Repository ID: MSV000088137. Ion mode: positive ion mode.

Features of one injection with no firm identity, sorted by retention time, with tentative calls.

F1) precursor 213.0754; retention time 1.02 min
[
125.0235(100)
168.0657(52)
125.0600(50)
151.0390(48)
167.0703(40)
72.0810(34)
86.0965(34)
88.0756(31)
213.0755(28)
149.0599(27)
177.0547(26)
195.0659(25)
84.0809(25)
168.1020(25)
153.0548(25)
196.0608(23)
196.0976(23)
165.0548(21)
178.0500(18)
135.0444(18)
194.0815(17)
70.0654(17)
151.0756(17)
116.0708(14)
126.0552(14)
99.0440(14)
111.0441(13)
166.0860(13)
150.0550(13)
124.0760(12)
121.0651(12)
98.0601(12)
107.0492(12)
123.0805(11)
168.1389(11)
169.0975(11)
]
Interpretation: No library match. Formula: undetermined. Precursor loses H2O to 195.0659, 2 H2O to 177.0547, CH2O2 to 167.0703, CH2O2 + H2O to 149.0599. Low-mass fragments fit 168.0657 C8H10NO3+, 153.0548 C8H9O3+, 125.0600 C7H9O2+, 125.0235 C6H5O3+, 123.0805 C8H11O+, 121.0651 C8H9O+, 111.0441 C6H7O2+, 107.0492 C7H7O+, 99.0440 C5H7O2+, 70.0654 C4H8N+.

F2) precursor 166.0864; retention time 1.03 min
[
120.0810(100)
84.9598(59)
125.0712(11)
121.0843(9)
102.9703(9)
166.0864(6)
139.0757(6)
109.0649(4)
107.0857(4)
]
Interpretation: [M+H]+ of C9H11NO2, probably Phenylalanine, NC(Cc1ccccc1)C(=O)O.
Chance of each structure for C9H11NO2 [M+H]+: 0.87 Phenylalanine, NC(Cc1ccccc1)C(=O)O; 0.13 something else
Annotated peaks: 107.0857: C8H11+ (CHNO2 lost); 109.0649: C7H9O+ (C2H3NO lost); 120.0810: C8H10N+ phenylalanine immonium; 139.0757: C8H11O2+ (HCN lost); 166.0864: C9H12NO2+ precursor

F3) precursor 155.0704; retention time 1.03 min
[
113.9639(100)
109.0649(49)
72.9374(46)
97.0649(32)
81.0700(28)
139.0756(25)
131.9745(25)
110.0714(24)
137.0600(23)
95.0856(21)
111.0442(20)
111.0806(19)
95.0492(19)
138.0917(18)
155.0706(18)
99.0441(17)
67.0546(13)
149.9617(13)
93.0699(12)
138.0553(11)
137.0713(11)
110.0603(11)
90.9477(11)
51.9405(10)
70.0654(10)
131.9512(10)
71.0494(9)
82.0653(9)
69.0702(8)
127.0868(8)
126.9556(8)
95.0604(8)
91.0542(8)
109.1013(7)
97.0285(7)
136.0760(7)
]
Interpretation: C8H11O3+; most likely C8H10O3 as [M+H]+. No structure assigned.

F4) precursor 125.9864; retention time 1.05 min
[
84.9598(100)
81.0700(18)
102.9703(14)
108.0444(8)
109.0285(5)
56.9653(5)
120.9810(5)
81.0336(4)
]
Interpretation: Likely calcium adduct ion: CaC3H4NO2+.

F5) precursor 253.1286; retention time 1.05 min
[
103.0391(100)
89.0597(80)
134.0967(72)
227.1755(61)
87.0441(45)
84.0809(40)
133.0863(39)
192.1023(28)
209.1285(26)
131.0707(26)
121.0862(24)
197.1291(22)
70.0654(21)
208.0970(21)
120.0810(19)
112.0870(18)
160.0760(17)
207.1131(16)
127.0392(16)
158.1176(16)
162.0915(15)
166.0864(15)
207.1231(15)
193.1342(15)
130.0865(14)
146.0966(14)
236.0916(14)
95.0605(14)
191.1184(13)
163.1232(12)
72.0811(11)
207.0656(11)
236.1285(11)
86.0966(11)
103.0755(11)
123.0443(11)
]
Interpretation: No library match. Formula: undetermined. Precursor loses CH2O2 to 207.1231, C5H8O4 to 121.0862. Low-mass fragments fit 158.1176 C8H16NO2+, 133.0863 C6H13O3+, 131.0707 C6H11O3+, 130.0865 C6H12NO2+, 121.0862 C5H13O3+, 120.0810 C8H10N+, 112.0870 C5H10N3+, 103.0755 C5H11O2+, 103.0391 C4H7O3+, 95.0605 C5H7N2+, 89.0597 C4H9O2+, 87.0441 C4H7O2+, 86.0966 C5H12N+, 84.0809 C5H10N+, 72.0811 C4H10N+, 70.0654 C4H8N+.

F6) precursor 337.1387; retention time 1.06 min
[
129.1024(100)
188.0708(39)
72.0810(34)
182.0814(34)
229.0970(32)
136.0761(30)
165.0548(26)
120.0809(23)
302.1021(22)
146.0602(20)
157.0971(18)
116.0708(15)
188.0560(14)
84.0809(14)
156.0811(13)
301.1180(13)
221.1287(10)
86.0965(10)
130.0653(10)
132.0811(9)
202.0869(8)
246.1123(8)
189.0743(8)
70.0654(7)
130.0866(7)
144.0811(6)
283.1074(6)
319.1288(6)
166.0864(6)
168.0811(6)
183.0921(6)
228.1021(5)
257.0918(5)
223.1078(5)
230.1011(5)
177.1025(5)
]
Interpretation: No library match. Ranked ion formulas (unconfirmed): C16H21N2O6+ (100% of fragment height). The first would be C16H20N2O6 as [M+H]+. Under C16H21N2O6+: fragment formulas: 319.1288 C16H19N2O5+, 302.1021 C16H16NO5+, 301.1180 C16H17N2O4+, 283.1074 C16H15N2O3+, 257.0918 C14H13N2O3+, 246.1123 C14H16NO3+, 229.0970 C13H13N2O2+, 228.1021 C14H14NO2+, 223.1078 C11H15N2O3+, 221.1287 C12H17N2O2+, 202.0869 C12H12NO2+, 188.0708 C11H10NO2+, 188.0560 C7H10NO5+, 183.0921 C12H11N2+, 182.0814 C9H12NO3+, 177.1025 C10H13N2O+, 168.0811 C12H10N+, 166.0864 C9H12NO2+, 165.0548 C9H9O3+, 157.0971 C7H13N2O2+, 156.0811 C11H10N+, 146.0602 C9H8NO+, 144.0811 C10H10N+, 136.0761 C8H10NO+, 132.0811 C9H10N+, 130.0866 C6H12NO2+, 130.0653 C9H8N+, 129.1024 C6H13N2O+, 120.0809 C8H10N+, 116.0708 C5H10NO2+, 86.0965 C5H12N+, 84.0809 C5H10N+, 72.0810 C4H10N+, 70.0654 C4H8N+. Precursor loses H2O + NH3 to 302.1021, 2 H2O to 301.1180.

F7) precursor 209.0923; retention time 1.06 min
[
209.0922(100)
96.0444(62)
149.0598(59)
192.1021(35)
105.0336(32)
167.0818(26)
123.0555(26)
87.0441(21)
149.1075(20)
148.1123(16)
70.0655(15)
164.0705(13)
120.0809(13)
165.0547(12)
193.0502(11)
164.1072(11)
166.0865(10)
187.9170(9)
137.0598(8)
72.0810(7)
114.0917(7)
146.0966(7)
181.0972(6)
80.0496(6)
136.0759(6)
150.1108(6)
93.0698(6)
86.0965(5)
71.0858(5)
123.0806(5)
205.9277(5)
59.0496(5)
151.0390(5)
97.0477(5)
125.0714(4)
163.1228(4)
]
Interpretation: [M+H]+ of C10H12N2O3; best candidate, uncertain: Allobarbital, C=CCC1(CC=C)C(=O)NC(=O)NC1=O.
Chance of each structure for C10H12N2O3 [M+H]+: 0.56 Allobarbital, C=CCC1(CC=C)C(=O)NC(=O)NC1=O; 0.03 5-prop-1-en-2-yl-5-prop-2-enyl-1,3-diazinane-2,4,6-trione, C=CCC1(C(=C)C)C(=O)NC(=O)NC1=O; 0.41 something else
Annotated peaks: 59.0496: C3H7O+ (C7H6N2O2 lost); 70.0655: C4H8N+ (C6H5NO3 lost); 72.0810: C4H10N+ (C6H3NO3 lost); 80.0496: C5H6N+ (C5H7NO3 lost); 87.0441: C4H7O2+ (C6H6N2O lost); 93.0698: C7H9+ (C3H4N2O3 lost); 96.0444: C5H6NO+ (C5H7NO2 lost); 105.0336: C7H5O+ (C3H8N2O2 lost); 120.0809: C8H10N+ (C2H3NO3 lost); 123.0555: C6H7N2O+ (C4H6O2 lost); 123.0806: C8H11O+ (C2H2N2O2 lost); 125.0714: C6H9N2O+ (C4H4O2 lost); 136.0759: C8H10NO+ (C2H3NO2 lost); 137.0598: C8H9O2+ (C2H4N2O lost); 149.0598: C9H9O2+ (CH4N2O lost); 151.0390: C8H7O3+ (C2H6N2 lost); 164.0705: C9H10NO2+ (CH3NO lost); 165.0547: C9H9O3+ (CH4N2 lost); 166.0865: C9H12NO2+ (HNCO lost); 167.0818: C8H11N2O2+ (C2H2O lost); 181.0972: C9H13N2O2+ (CO lost); 209.0922: C10H13N2O3+ precursor

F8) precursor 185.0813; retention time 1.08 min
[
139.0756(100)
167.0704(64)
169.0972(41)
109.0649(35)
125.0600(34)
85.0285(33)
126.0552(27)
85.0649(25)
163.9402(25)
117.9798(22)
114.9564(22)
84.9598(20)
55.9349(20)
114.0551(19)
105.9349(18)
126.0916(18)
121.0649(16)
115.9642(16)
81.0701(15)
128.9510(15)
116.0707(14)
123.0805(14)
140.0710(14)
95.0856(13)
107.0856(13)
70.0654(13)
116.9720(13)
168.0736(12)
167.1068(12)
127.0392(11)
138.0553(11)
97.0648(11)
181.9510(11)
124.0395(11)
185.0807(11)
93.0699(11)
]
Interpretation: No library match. Formula: undetermined. Precursor loses H2O to 167.0704, CH2O2 to 139.0756, C2H4O2 to 125.0600, CH2O2 + H2O to 121.0649. Low-mass fragments fit 140.0710 C7H10NO2+, 139.0756 C8H11O2+, 138.0553 C7H8NO2+, 127.0392 C6H7O3+, 126.0552 C6H8NO2+, 125.0600 C7H9O2+, 124.0395 C6H6NO2+, 123.0805 C8H11O+, 121.0649 C8H9O+, 116.0707 C5H10NO2+, 114.0551 C5H8NO2+, 109.0649 C7H9O+, 107.0856 C8H11+, 97.0648 C6H9O+, 95.0856 C7H11+, 93.0699 C7H9+, 85.0649 C5H9O+, 85.0285 C4H5O2+, 81.0701 C6H9+.
